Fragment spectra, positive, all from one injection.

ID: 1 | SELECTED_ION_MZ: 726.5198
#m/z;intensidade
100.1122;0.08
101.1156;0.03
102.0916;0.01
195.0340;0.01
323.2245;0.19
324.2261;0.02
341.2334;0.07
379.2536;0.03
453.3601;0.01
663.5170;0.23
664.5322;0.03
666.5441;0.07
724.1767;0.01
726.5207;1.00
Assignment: By mass alone: 102.0916 C5H12NO+, 100.1122 C6H14N+. RT 8.9 min.

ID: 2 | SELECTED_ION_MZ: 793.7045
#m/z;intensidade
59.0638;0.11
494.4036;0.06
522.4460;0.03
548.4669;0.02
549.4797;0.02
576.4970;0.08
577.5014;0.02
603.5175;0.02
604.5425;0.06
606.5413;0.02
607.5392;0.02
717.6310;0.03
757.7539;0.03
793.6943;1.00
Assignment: Tentative composition C48H93N2O6+. This ion alone may not settle the call. RT 9.8 min.

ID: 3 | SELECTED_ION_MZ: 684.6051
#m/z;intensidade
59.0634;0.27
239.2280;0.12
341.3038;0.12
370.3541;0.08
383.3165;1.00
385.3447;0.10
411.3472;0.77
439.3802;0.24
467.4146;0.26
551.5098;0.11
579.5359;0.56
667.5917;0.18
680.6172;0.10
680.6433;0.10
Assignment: Candidate ion formulas, none certain: C43H78N3O3+ (score 0.30, explains 64%). RT 9.3 min.

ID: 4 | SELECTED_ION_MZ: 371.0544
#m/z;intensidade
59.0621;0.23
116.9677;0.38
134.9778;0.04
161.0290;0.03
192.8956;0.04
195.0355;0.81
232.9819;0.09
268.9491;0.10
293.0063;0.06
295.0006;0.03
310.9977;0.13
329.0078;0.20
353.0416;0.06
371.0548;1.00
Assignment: Reads as metal adduct ion. A better scan would help confirm this. RT 17.0 min.

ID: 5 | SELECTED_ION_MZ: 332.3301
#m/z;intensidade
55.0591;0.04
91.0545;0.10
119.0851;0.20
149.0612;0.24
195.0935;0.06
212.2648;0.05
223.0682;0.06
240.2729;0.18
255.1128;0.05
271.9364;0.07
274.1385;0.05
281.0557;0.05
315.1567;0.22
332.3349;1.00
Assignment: By mass alone: 119.0851 C9H11+, 91.0545 C7H7+. Commonly read as 91.0545 (benzyl or tropylium), though other structures fit. RT 9.9 min.

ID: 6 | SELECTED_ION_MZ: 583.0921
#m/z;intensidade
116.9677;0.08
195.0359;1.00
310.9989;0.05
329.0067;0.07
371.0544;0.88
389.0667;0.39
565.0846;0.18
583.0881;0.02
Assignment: Candidate ion formulas, none certain: C27H24N2O9PS+ (score 0.23, explains 100%). RT 8.5 min.

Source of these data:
Species: Homo sapiens
Clinical group: bipolar disorder (type I)
Method: positive mode QTOF
Material: fasted plasma
Dataset: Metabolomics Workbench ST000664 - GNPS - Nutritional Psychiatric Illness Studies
